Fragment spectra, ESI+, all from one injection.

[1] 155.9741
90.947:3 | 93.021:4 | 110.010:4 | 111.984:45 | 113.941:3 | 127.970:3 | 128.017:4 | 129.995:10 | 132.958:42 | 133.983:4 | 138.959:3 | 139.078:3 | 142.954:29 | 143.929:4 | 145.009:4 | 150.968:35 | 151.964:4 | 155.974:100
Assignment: Likely inorganic or metal-containing ion. Estimated probability 0.80. tR 55 s.

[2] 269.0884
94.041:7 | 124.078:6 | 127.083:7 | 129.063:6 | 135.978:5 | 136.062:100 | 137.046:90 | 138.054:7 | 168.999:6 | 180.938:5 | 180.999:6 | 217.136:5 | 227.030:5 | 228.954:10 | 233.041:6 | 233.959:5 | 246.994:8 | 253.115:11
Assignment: Tentatively Inosine, O=c1nc[nH]c2c1ncn2C1OC(CO)C(O)C1O (C10H12N4O5, [M+H]+). Estimated probability 0.69. tR 55 s.
Candidates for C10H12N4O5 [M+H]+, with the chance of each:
Inosine, O=c1nc[nH]c2c1ncn2C1OC(CO)C(O)C1O, p=69%
Allopurinol riboside, OCC1OC(n2ncc3c(O)ncnc32)C(O)C1O, p=18%
other, p=13%
Peak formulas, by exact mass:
m/z 137.046 C5H5N4O+ loss of C5H8O4
m/z 138.054 C7H8NO2+ loss of C3H5N3O3
m/z 168.999 C4HN4O4+ loss of C6H12O

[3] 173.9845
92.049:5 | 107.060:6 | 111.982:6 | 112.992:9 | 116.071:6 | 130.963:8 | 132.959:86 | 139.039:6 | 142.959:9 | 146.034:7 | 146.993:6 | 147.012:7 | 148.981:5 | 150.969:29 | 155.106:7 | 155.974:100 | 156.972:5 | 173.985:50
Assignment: Likely inorganic or metal-containing ion. Estimated probability 0.80. tR 56 s.

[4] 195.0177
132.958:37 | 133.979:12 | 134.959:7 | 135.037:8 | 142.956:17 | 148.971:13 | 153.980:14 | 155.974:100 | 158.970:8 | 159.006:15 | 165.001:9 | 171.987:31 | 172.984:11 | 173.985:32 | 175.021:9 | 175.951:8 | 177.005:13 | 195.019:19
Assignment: Likely inorganic or metal-containing ion. A better scan would help confirm this. Estimated probability 0.78. tR 56 s.

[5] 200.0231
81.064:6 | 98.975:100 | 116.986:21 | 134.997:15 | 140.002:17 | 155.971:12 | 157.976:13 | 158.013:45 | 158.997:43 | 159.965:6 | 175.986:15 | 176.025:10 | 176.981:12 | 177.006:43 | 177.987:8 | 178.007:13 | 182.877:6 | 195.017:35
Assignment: Reads as calcium adduct ion (CaC6H10NO4+). Estimated probability 0.97. tR 56 s.

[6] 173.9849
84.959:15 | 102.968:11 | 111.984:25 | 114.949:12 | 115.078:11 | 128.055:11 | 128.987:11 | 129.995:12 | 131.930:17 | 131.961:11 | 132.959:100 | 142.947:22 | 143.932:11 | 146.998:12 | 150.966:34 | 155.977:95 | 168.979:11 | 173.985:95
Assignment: Likely inorganic or metal-containing ion. Estimated probability 0.80. tR 57 s.

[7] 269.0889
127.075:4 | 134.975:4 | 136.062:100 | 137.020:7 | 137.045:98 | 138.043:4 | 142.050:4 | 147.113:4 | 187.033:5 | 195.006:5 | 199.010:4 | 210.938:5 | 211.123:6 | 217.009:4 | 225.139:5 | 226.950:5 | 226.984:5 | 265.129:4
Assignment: [M+H]+ of C10H12N4O5, probably Inosine, O=c1nc[nH]c2c1ncn2C1OC(CO)C(O)C1O. Class: Purine nucleosides. Estimated probability 0.86. tR 57 s.
Candidates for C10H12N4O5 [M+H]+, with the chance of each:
Inosine, O=c1nc[nH]c2c1ncn2C1OC(CO)C(O)C1O, p=86%
other, p=14%
Peak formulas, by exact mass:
m/z 137.020 C2H5N2O5+ loss of C8H8N2
m/z 137.045 C5H5N4O+ loss of C5H8O4
m/z 187.033 C6H7N2O5+ loss of C4H6N2

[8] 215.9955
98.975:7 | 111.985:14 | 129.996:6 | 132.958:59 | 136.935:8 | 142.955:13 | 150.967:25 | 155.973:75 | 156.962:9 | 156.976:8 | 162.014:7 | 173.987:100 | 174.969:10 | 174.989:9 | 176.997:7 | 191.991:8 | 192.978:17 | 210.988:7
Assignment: Likely inorganic or metal-containing ion. Estimated probability 0.80. tR 58 s.

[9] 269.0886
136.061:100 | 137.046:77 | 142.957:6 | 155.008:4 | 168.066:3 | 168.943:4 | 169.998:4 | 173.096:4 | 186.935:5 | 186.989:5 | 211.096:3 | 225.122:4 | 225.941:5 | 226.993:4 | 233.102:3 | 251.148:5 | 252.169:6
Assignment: [M+H]+ of C10H12N4O5, probably Inosine, O=c1nc[nH]c2c1ncn2C1OC(CO)C(O)C1O. Class: Purine nucleosides. Estimated probability 0.86. tR 58 s.
Candidates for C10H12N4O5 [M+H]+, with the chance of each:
Inosine, O=c1nc[nH]c2c1ncn2C1OC(CO)C(O)C1O, p=86%
other, p=14%
Peak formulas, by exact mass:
m/z 136.061 C4H10NO4+ loss of C6H3N3O
m/z 137.046 C5H5N4O+ loss of C5H8O4
m/z 155.008 C5H3N2O4+ loss of C5H10N2O

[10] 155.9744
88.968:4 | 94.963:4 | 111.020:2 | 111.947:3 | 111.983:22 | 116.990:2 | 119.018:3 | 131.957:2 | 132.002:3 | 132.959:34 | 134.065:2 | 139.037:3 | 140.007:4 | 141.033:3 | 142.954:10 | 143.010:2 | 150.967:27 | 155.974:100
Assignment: Likely inorganic or metal-containing ion. Estimated probability 0.80. tR 59 s.

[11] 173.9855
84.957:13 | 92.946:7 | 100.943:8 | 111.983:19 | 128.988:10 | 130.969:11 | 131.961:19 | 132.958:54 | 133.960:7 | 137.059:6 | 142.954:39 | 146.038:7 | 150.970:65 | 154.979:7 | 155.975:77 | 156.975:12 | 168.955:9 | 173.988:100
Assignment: Likely inorganic or metal-containing ion. Estimated probability 0.80. tR 59 s.

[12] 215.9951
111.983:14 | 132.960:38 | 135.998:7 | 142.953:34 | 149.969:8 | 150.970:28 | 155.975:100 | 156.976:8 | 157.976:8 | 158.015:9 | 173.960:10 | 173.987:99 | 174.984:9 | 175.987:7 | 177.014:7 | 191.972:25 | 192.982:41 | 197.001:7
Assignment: Likely inorganic or metal-containing ion. Estimated probability 0.80. tR 59 s.

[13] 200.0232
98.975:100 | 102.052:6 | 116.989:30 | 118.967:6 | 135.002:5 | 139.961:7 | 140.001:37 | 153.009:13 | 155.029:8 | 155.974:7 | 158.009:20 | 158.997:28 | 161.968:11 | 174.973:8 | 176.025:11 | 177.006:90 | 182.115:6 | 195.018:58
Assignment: Reads as calcium adduct ion (CaC6H10NO4+). Estimated probability 0.97. tR 59 s.

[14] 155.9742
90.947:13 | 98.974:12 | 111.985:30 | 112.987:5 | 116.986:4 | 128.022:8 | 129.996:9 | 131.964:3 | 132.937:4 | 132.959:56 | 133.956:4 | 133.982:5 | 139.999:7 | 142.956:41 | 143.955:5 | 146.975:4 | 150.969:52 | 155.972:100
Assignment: Likely inorganic or metal-containing ion. Estimated probability 0.80. tR 60 s.

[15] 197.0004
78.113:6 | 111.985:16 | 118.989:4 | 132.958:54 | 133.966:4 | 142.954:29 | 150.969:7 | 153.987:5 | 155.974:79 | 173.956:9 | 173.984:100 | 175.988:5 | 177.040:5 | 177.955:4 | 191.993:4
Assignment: Likely inorganic or metal-containing ion. Estimated probability 0.80. tR 60 s.

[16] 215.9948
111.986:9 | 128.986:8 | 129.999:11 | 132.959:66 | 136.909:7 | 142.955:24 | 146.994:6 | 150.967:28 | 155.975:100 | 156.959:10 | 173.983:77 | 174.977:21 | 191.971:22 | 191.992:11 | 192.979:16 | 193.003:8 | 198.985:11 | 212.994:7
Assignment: Likely inorganic or metal-containing ion. Estimated probability 0.80. tR 60 s.

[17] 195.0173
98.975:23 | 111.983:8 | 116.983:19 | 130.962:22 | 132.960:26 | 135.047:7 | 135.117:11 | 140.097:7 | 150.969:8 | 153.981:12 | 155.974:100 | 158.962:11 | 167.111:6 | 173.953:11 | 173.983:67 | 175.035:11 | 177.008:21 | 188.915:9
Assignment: Likely inorganic or metal-containing ion. Estimated probability 0.80. tR 62 s.

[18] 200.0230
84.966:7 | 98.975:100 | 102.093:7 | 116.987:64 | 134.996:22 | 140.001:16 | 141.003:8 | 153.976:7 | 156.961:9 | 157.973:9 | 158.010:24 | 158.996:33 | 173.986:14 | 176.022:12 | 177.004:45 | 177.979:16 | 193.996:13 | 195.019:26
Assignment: Reads as calcium adduct ion (CaC6H10NO4+). Estimated probability 0.97. tR 62 s.

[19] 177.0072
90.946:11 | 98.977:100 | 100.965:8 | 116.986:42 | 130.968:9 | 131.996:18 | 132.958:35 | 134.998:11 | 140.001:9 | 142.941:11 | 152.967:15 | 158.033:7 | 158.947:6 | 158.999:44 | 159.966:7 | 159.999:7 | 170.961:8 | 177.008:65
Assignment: Likely inorganic or metal-containing ion. Estimated probability 0.80. tR 63 s.

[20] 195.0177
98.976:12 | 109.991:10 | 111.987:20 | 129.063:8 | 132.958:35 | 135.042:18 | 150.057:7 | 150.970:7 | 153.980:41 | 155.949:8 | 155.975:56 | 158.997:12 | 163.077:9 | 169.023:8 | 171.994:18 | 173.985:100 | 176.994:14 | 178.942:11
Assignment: Likely inorganic or metal-containing ion. Estimated probability 0.80. tR 63 s.

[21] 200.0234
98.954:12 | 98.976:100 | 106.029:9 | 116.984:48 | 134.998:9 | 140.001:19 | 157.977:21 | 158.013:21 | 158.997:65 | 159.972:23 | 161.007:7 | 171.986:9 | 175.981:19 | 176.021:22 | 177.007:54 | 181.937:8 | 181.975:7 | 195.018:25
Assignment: Reads as calcium adduct ion (CaC6H10NO4+). Estimated probability 0.97. tR 63 s.

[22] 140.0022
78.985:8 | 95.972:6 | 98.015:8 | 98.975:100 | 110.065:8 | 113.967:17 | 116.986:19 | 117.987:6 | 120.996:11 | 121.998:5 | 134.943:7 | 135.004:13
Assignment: Likely inorganic or metal-containing ion. Estimated probability 0.80. tR 64 s.

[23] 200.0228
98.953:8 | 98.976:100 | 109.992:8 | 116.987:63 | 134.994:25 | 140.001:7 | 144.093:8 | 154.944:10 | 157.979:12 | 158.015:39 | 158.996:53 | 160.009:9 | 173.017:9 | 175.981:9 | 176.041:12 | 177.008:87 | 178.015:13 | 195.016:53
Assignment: Reads as calcium adduct ion (CaC6H10NO4+). Estimated probability 0.97. tR 65 s.

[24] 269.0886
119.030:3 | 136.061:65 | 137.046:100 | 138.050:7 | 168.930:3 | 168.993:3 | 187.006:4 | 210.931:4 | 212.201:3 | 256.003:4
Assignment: [M+H]+ of C10H12N4O5, probably Inosine, O=c1nc[nH]c2c1ncn2C1OC(CO)C(O)C1O. Class: Purine nucleosides. Estimated probability 0.88. tR 65 s.
Candidates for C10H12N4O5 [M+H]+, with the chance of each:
Inosine, O=c1nc[nH]c2c1ncn2C1OC(CO)C(O)C1O, p=88%
other, p=12%
Peak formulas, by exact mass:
m/z 136.061 C4H10NO4+ loss of C6H3N3O
m/z 137.046 C5H5N4O+ loss of C5H8O4

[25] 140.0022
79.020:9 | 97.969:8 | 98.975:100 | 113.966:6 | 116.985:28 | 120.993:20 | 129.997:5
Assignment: Likely inorganic or metal-containing ion. Estimated probability 0.80. tR 65 s.

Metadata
Sample origin: Mus musculus
Acquired on: maXis
Study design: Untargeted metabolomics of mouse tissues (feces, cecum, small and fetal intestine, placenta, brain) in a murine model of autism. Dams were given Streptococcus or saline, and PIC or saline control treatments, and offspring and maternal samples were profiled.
Data set: CalTech murine model autism study
MassIVE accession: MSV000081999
